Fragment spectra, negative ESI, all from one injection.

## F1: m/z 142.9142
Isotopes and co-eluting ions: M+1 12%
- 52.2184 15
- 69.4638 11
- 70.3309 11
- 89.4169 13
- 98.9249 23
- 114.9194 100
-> Likely inorganic or metal-containing ion. tR 6.1 min. Collision energy 40.

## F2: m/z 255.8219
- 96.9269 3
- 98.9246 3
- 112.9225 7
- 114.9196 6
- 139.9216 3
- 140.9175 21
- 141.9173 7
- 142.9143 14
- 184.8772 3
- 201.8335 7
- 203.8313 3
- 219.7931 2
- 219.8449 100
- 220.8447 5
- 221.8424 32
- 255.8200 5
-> Likely inorganic or metal-containing ion. tR 4.0 min. Collision energy 40.

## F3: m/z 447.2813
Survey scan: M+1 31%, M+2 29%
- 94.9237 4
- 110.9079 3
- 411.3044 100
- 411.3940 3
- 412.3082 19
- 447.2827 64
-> Candidate ion formulas, none certain: C31H40Cl- (51% of fragment height). tR 6.1 min. Collision energy 40.

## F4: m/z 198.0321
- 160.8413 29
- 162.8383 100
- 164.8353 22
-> Likely inorganic or metal-containing ion. The spectrum may be mixed. tR 4.8 min. Collision energy 40.

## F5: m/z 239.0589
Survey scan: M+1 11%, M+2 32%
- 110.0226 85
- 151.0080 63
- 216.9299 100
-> Composition C11H12ClN2O2-; not identified further. Another ion of the same compound would help confirm this. Much of the strong signal is not assigned to this ion. tR 3.2 min. Collision energy 40.

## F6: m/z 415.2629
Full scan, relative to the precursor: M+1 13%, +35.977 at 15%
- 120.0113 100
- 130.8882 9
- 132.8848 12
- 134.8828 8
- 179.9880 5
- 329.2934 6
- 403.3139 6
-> Candidate ion formulas, none certain: C21H39N2O4S- (46% of fragment height). tR 6.0 min. Collision energy 40.

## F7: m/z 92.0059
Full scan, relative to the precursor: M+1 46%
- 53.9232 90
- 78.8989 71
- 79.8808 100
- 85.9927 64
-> Likely inorganic or metal-containing ion. tR 5.6 min. Collision energy 40.

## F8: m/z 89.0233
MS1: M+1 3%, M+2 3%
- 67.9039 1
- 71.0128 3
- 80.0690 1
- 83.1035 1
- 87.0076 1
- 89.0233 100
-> Losses from the precursor: H2O to 71.0128. tR 4.2 min. Collision energy 40.

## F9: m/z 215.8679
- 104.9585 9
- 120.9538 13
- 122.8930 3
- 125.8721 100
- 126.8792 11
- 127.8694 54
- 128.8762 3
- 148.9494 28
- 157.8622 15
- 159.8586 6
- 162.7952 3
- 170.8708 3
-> Likely inorganic or metal-containing ion. tR 3.7 min. Collision energy 40.

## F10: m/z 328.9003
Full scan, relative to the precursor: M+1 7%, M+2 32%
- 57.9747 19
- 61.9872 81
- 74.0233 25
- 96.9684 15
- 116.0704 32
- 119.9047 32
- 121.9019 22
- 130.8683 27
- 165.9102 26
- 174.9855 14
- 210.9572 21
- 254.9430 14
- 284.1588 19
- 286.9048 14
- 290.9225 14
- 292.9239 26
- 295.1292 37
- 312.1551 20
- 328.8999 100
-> Likely inorganic or metal-containing ion. tR 3.3 min. Collision energy 40.

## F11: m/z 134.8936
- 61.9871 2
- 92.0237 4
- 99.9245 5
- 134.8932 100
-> Likely inorganic or metal-containing ion. A better scan would help confirm this. tR 5.2 min. Collision energy 40.

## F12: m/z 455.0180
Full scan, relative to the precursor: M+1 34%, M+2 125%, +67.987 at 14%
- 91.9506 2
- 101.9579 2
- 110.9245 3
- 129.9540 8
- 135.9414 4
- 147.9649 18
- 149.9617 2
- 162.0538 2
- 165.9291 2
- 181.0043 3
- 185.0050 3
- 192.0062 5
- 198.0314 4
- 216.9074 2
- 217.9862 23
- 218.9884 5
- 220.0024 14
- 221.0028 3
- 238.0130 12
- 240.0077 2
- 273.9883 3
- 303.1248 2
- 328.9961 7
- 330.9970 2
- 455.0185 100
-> No confident match or formula. tR 3.3 min. Collision energy 40.

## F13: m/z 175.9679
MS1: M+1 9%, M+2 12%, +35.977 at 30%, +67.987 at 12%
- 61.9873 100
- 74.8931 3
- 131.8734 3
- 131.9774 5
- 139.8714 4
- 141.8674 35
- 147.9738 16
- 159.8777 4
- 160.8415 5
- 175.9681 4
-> Likely inorganic or metal-containing ion. tR 4.3 min. Collision energy 40.

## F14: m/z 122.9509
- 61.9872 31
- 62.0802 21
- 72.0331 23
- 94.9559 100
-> Likely inorganic or metal-containing ion. tR 5.4 min. Collision energy 40.

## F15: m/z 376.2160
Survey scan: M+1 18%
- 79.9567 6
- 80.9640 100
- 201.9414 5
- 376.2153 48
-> Ion formula probably C18H34NO5S-. tR 6.0 min. Collision energy 40.
Fragment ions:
376.2153: precursor
80.9640: HO3S-

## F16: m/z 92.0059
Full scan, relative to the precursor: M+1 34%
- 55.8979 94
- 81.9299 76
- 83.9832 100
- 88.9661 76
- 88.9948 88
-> Likely inorganic or metal-containing ion. tR 4.4 min. Collision energy 40.

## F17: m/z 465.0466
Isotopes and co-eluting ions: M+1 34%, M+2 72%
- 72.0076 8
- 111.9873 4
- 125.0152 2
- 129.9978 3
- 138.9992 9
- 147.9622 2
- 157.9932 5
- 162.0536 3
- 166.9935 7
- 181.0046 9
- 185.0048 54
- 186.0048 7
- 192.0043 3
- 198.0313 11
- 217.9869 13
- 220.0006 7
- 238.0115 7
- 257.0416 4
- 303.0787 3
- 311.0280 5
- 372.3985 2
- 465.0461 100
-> Candidate ion formulas, none certain: C19H12F3N4O5S- (93% of fragment height). tR 3.3 min. Collision energy 40.

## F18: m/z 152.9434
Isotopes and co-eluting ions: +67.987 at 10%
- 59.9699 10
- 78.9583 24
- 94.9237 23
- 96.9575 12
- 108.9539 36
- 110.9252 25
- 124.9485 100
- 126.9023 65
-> Likely inorganic or metal-containing ion. tR 4.4 min. Collision energy 40.

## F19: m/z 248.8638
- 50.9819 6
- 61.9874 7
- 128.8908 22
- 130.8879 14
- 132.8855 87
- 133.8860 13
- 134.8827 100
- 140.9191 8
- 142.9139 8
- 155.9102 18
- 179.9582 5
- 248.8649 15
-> Likely inorganic or metal-containing ion. tR 5.7 min. Collision energy 40.

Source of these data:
Species: Homo sapiens
Acquired on: Thermo Q Exactive HF-X Orbitrap
Study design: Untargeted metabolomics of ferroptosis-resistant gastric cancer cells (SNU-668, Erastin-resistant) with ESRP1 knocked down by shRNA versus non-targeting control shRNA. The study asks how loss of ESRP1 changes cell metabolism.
Method: negative ion mode
Genotype: non-targeting control shRNA
Material: gastric cancer cells
Strain: SNU-668 Erastin-resistant
This injection: chromatography: Reversed phase; ACQUITY UPLC HSS T3 (100 x 2.1 mm, 1.8 µm)
Title: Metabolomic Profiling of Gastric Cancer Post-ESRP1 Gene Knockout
